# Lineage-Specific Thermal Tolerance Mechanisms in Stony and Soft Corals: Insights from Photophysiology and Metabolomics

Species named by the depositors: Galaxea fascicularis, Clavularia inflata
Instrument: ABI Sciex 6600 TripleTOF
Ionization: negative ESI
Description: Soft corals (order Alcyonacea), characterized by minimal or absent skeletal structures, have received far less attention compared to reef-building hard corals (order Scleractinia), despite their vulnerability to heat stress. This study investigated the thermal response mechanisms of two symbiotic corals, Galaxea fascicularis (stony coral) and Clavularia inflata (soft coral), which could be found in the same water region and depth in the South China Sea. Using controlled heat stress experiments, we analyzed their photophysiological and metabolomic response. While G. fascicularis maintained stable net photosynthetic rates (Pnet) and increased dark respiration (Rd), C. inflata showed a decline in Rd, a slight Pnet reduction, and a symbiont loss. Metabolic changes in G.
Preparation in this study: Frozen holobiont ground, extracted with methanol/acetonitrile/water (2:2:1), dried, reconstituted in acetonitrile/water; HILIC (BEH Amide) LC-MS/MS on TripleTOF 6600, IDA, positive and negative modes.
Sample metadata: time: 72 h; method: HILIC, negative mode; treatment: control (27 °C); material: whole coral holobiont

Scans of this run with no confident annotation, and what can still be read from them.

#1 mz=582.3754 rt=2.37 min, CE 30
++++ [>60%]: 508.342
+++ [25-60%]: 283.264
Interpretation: Likely the lipid LPC 18:0 (C26H54NO7P, [M+CH3COO]-). Confidence 0.80.
Fragment ions: 283.264 = C18H35O2-; 508.342 = C25H51NO7P- (loss of C3H6O2)

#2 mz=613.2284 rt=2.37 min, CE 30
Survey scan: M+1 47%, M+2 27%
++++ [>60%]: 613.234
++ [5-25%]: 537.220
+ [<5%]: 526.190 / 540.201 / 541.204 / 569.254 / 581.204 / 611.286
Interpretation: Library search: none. Ranked ion formulas (unconfirmed): C29H41O12S- (score 0.11, explains 92%). Mass differences fit CH4O to 581.204.

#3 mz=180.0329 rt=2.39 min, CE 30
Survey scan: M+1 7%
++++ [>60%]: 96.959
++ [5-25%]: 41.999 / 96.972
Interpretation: Best ion formula, uncertain: C5H10NO4S-. Confidence 0.52.
Fragment ions: 41.999 = CNO- (loss of C4H10O3S); 96.959 = HO4S- (loss of C5H9N)

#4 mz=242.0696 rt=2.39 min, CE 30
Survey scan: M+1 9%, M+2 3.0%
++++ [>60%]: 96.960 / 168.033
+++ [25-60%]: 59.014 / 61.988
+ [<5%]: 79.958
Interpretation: Best ion formula, uncertain: C7H16NO6S-. This ion alone may not settle the call. Confidence 0.78.
Fragment ions: 59.014 = C2H3O2- (loss of C5H13NO4S); 96.960 = HO4S- (loss of C7H15NO2); 168.033 = C4H10NO4S- (loss of C3H6O2)

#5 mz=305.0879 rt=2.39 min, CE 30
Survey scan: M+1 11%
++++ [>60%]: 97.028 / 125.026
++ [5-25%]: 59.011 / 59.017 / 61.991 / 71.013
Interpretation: Best ion formula, uncertain: C12H17O9-. This scan alone may not settle the call. Confidence 0.81.
Fragment ions: 71.013 = C3H3O2-; 97.028 = C5H5O2-; 125.026 = C6H5O3- (loss of C6H12O6)

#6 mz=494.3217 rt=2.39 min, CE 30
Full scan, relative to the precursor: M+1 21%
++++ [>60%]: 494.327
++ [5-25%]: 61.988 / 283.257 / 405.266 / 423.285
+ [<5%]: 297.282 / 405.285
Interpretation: Best ion formula, uncertain: C24H49NO7P-. This ion alone may not settle the call. Confidence 0.57.
Fragment ions: 297.282 = C19H37O2- (loss of C5H12NO5P); 423.285 = C21H44O6P- (loss of C3H5NO); 494.327 = C24H49NO7P- precursor

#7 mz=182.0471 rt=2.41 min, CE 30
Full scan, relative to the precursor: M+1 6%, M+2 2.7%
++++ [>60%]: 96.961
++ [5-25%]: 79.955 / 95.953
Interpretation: Best ion formula, uncertain: C5H12NO4S-. Confidence 0.68.
Fragment ions: 96.961 = HO4S- (loss of C5H11N)

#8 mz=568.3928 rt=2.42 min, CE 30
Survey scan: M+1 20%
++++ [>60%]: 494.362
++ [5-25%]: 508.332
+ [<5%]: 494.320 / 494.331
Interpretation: Ion C28H59NO8P-, likely [M+CH3COO]- of C26H56NO6P; structure open. This scan alone may not settle the call. Confidence 0.76.
Fragment ions: 494.320 = C24H49NO7P- (loss of C4H10O); 494.362 = C25H53NO6P- (loss of C3H6O2)

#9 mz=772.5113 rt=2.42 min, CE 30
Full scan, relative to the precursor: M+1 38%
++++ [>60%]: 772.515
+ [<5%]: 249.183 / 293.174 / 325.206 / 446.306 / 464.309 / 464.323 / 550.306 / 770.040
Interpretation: [M-H]- of C41H76NO10P; a weak lead is CCCCCCCCCCCCCCCCC=COCC(COP(=O)(O)OCCN)OC(=O)CC=CCC1C(O)CC(O)C1C=CC(O)CCCCC or something close to it. Confidence 0.51.
Possible structures for C41H76NO10P [M-H]- (probability): CCCCCCCCCCCCCCCCC=COCC(COP(=O)(O)OCCN)OC(=O)CC=CCC1C(O)CC(O)C1C=CC(O)CCCCC (39%); CCCCCCCCCCCCCCCCC=COC(COC(=O)CC=CCC1C(O)CC(O)C1C=CC(O)CCCCC)COP(=O)(O)OCCN (27%); not listed (34%)
Fragment ions: 249.183 = C16H25O2-; 293.174 = C17H25O4-; 446.306 = C23H45NO5P-; 772.515 = C41H75NO10P- precursor

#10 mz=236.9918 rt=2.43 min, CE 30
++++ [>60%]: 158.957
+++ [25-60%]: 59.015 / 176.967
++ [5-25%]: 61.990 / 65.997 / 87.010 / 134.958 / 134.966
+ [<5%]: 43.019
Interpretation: Reads as inorganic or metal-containing ion. This scan alone may not settle the call. Confidence 0.78. The spectrum may be mixed.

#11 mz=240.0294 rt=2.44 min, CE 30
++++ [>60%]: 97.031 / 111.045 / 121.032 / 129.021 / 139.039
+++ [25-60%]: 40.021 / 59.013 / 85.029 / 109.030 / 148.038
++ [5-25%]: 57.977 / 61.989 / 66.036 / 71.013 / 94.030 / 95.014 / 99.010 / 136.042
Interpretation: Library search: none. Formula: undetermined. Fragments with one fitting formula: 99.010 C4H3O3-, 95.014 C5H3O2-, 71.013 C3H3O2-, 66.036 C4H4N-, 59.013 C2H3O2-, 40.021 C2H2N-. The spectrum may be mixed.

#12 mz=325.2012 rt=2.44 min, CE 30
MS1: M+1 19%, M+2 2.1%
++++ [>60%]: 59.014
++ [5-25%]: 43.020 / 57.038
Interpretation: The ion is C18H29O5-. Confidence 0.93.
Possible structures for C18H30O5 [M-H]- (probability): Pestalotiphain C, COC1C=C(C)CC(OC(C)=O)C2(O)C(CC2(C)C)C(CO)C1 (10%); not listed (90%)
Fragment ions: 43.020 = C2H3O-; 59.014 = C2H3O2-

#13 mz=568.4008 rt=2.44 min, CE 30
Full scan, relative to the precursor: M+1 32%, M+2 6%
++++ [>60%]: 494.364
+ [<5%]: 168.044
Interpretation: Ion C28H59NO8P-, likely [M+CH3COO]- of C26H56NO6P; structure open. Likely class: Glycerophospholipids. This scan alone may not settle the call. Confidence 0.76.
Fragment ions: 494.364 = C25H53NO6P- (loss of C3H6O2)

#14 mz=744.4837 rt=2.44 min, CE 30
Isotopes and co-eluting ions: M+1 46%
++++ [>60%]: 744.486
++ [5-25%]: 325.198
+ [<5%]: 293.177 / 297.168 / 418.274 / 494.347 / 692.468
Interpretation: Best ion formula, uncertain: C39H71NO10P-. This scan alone may not settle the call. Confidence 0.84.
Possible structures for C39H72NO10P [M-H]- (probability): CCCCCCCCCCCCCCC=COC(COC(=O)CC=CCC1C(O)CC(O)C1C=CC(O)CCCCC)COP(=O)(O)OCCN (27%); CCCCCCCCCCCCCCC=COCC(COP(=O)(O)OCCN)OC(=O)CC=CCC1C(O)CC(O)C1C=CC(O)CCCCC (6%); not listed (67%)
Fragment ions: 297.168 = C16H25O5-; 418.274 = C21H41NO5P-; 494.347 = C28H48NO6-; 744.486 = C39H71NO10P- precursor

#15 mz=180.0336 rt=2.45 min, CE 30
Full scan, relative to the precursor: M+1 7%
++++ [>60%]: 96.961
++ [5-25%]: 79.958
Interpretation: Best ion formula, uncertain: C5H10NO4S-. This scan alone may not settle the call. Confidence 0.70.
Fragment ions: 96.961 = HO4S- (loss of C5H9N)

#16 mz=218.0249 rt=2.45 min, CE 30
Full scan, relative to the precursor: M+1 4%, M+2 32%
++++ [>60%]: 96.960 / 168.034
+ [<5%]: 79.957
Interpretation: Ion C5H13ClNO4S-, likely [M+Cl]- of C5H13NO4S; structure open. This ion alone may not settle the call. Confidence 0.72.
Fragment ions: 96.960 = HO4S- (loss of C5H12ClN); 168.034 = C4H10NO4S- (loss of CH3Cl)

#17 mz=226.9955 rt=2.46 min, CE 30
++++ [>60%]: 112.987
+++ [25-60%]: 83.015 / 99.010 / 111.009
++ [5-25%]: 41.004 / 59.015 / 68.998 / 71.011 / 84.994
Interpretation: Best ion formula, uncertain: C6H8ClO7-. Confidence 0.53.
Possible structures for C6H8O7 [M+Cl]- (probability): 5-[(1S)-1,2-dihydroxyethyl]-3,4,5-trihydroxyfuran-2-one, O=C1OC(O)(C(O)CO)C(O)=C1O (9%); O=C1OC(C(O)CO)C(O)=C1OO (6%); not listed (85%)
Fragment ions: 41.004 = C2HO- (loss of C4H7ClO6); 59.015 = C2H3O2- (loss of C4H5ClO5); 68.998 = C3HO2- (loss of C3H7ClO5); 83.015 = C4H3O2- (loss of C2H5ClO5); 84.994 = C3HO3- (loss of C3H7ClO4); 111.009 = C5H3O3- (loss of CH5ClO4); 112.987 = C4HO4- (loss of C2H7ClO3)

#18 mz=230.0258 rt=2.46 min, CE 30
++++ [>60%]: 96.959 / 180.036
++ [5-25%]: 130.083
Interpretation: Best ion formula, uncertain: C6H13ClNO4S-. This ion alone may not settle the call. Confidence 0.53.
Fragment ions: 96.959 = HO4S- (loss of C6H12ClN)

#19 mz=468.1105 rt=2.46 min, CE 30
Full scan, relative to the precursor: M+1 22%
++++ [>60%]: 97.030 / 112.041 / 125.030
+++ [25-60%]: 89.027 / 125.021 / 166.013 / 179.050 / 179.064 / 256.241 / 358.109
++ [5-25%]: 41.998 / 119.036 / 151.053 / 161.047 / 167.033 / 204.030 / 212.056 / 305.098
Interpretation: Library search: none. Ranked ion formulas (unconfirmed): C16H26N3O9S2- (score 0.08, explains 93%). Fragments with one fitting formula: 112.041 C5H6NO2-.

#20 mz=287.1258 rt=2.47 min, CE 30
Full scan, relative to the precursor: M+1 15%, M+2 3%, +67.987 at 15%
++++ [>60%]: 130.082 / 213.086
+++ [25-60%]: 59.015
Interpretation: Best ion formula, uncertain: C12H19N2O6-. Likely class: Carboxylic acids and derivatives. This scan alone may not settle the call. Confidence 0.84.
Fragment ions: 59.015 = C2H3O2-; 213.086 = C9H13N2O4- (loss of C3H6O2)

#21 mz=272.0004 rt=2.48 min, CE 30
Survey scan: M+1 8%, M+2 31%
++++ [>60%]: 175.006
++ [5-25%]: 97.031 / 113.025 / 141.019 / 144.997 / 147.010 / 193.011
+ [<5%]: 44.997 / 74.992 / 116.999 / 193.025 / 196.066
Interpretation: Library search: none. Ranked ion formulas (unconfirmed): C8H6N3O6S- (score 0.15, explains 88%). Fragments with one fitting formula: 113.025 C5H5O3-, 97.031 C5H5O2-.

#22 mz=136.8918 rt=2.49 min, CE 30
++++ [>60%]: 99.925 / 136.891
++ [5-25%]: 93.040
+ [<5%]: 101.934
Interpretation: Reads as inorganic or metal-containing ion. Confidence 0.80.

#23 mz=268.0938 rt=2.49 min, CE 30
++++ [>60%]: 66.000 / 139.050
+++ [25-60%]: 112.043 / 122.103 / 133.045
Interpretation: Ion C11H14N3O5-, likely [M-H]- of C11H15N3O5; structure open. Likely class: Carboxylic acids and derivatives. This scan alone may not settle the call. Confidence 0.82.
Fragment ions: 66.000 = C3NO-; 139.050 = C6H7N2O2- (loss of C5H7NO3)

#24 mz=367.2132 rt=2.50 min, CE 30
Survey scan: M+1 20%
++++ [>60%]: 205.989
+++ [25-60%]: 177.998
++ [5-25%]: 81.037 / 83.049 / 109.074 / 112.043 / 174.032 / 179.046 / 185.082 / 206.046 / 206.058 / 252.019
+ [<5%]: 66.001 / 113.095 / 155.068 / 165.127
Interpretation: Best ion formula, uncertain: C20H31O6-. This scan alone may not settle the call. Some main peaks are unassigned, so the spectrum may be mixed.

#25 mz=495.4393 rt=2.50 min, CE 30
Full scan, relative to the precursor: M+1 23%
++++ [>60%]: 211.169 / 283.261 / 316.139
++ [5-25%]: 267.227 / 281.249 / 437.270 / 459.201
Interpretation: Best ion formula, uncertain: C31H59O4-. Confidence 0.63.
Fragment ions: 211.169 = C13H23O2-; 281.249 = C18H33O2-; 283.261 = C18H35O2-
